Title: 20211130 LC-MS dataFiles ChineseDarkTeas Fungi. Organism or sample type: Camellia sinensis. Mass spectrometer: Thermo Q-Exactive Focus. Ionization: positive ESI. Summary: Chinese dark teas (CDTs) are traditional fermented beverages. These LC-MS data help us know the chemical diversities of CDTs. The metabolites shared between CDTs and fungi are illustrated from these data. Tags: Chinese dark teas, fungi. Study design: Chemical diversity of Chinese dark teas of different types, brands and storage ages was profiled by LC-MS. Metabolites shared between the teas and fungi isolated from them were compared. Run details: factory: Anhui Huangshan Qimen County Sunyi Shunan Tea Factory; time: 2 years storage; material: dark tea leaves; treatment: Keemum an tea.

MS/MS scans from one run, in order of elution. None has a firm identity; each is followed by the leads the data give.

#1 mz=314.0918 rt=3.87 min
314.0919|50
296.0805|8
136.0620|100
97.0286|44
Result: C11H16N5O4S+; most likely C11H15N5O4S as [M+H]+. No structure assigned. Class: 5'-deoxyribonucleosides.
Fragment ions: 97.0286 C5H5O2+; 136.0620 C5H6N5+ loss of C6H10O4S; 314.0919 C11H16N5O4S+ (precursor)
Ranked candidates for C11H15N5O4S [M+H]+: 30% 5'-Deoxy-5'-(methylsulfinyl)adenosine, C[S+]([O-])CC1OC(n2cnc3c(N)ncnc32)C(O)C1O; 70% something else

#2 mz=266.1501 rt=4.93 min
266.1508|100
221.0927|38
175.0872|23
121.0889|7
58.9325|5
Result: Best ion formula, uncertain: C13H20N3O3+.
Fragment ions: 121.0889 C8H11N+•; 175.0872 C10H11N2O+ loss of C3H9NO2; 221.0927 C11H13N2O3+ loss of C2H7N; 266.1508 C13H20N3O3+ (precursor)

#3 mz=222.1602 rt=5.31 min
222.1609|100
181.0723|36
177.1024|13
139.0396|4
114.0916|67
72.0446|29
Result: C12H20N3O+; most likely C12H19N3O as [M+H]+. No structure assigned.
Fragment ions: 72.0446 C3H6NO+ loss of C9H14N2; 114.0916 C6H12NO+ loss of C6H8N2; 177.1024 C10H13N2O+ loss of C2H7N; 222.1609 C12H20N3O+ (precursor)

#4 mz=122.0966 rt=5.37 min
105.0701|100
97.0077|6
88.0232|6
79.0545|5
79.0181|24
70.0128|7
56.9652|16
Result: Best ion formula, uncertain: C8H12N+. The call may need more than this one scan.
Fragment ions: 79.0545 C6H7+ loss of C2H5N; 105.0701 C8H9+ loss of NH3

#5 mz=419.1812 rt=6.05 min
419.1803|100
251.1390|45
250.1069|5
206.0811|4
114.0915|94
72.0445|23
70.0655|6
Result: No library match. Tentative formulas, best first: C21H27N2O7+ 0.75. Top candidate: [M+H]+ of C21H26N2O7. Assuming C21H27N2O7+: peaks explained: 251.1390 C13H19N2O3+, 250.1069 C13H16NO4+, 206.0811 C11H12NO3+, 114.0915 C6H12NO+, 72.0445 C3H6NO+, 70.0655 C4H8N+.

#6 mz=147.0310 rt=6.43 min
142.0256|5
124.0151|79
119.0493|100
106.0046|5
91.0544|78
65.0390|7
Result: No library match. No confident formula. Small ions: 65.0390 C5H5+.

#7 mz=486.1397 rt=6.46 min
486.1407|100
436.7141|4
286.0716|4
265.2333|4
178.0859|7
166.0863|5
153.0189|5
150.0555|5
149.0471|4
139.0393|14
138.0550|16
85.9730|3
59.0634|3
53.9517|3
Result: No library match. No confident formula. Small ions: 139.0393 C7H7O3+, 138.0550 C7H8NO2+.

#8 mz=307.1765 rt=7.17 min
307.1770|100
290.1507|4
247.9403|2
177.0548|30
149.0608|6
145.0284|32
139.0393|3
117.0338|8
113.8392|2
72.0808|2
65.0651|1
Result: [M+H]+ of C15H22N4O3, probably Feruloyl agmatine, COc1cc(C=CC(=O)NCCCCNC(=N)N)ccc1O. Class: Cinnamic acids and derivatives.
Fragment ions: 72.0808 C4H10N+; 117.0338 C8H5O+ loss of C7H18N4O2; 139.0393 C7H7O3+ loss of C8H16N4; 145.0284 C9H5O2+ loss of C6H18N4O; 149.0608 C9H9O2+ (piece *C=Cc1ccc(O)c(OC)c1); 177.0548 C10H9O3+ feruloyl acylium; 290.1507 C15H20N3O3+ loss of NH3; 307.1770 C15H23N4O3+ (precursor)
Ranked candidates for C15H22N4O3 [M+H]+: 83% Feruloyl agmatine, COc1cc(C=CC(=O)NCCCCNC(=N)N)ccc1O; 17% something else

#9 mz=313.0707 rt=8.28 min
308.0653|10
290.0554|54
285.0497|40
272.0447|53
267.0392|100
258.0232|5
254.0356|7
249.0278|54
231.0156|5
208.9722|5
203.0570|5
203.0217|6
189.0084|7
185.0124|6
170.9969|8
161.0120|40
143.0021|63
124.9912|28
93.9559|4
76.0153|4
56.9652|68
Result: Probably not a sample metabolite as such: calcium adduct ion, CaC11H17N2O6+.

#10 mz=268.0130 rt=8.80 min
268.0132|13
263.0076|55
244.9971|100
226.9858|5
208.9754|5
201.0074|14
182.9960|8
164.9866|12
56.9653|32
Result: Reads as metal adduct ion.

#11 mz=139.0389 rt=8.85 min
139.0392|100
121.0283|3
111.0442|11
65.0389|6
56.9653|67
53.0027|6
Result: C7H7O3+; most likely C7H6O3 as [M+H]+. No structure assigned.

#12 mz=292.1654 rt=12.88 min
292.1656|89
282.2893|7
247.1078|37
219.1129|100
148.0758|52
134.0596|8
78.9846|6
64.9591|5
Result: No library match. Tentative formulas, best first: C15H22N3O3+ 0.61. Assuming C15H22N3O3+: fragment formulas: 247.1078 C13H15N2O3+, 219.1129 C12H15N2O2+, 148.0758 C9H10NO+, 134.0596 C8H8NO+. Mass differences fit C2H7N to 247.1078.

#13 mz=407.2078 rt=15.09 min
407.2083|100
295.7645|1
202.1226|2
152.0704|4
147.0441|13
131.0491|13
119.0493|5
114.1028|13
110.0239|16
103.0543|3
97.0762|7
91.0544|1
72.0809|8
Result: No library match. Tentative formulas, best first: C23H27N4O3+ 0.83. Top candidate: [M+H]+ of C23H26N4O3. Assuming C23H27N4O3+: assigned ions: 202.1226 C13H16NO+, 152.0704 C8H10NO2+, 147.0441 C9H7O2+, 131.0491 C9H7O+, 119.0493 C8H7O+, 114.1028 C5H12N3+, 110.0239 C5H4NO2+, 103.0543 C8H7+, 97.0762 C5H9N2+, 91.0544 C7H7+, 72.0809 C4H10N+.

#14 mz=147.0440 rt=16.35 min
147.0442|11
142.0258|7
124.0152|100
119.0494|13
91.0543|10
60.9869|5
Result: Composition C9H7O2+; not identified further. Much of the strong signal is not assigned to this ion.

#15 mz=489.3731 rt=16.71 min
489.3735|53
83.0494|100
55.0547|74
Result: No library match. Tentative formulas, best first: C34H49O2+ 0.90. Assuming C34H49O2+: peaks explained: 83.0494 C5H7O+, 55.0547 C4H7+.
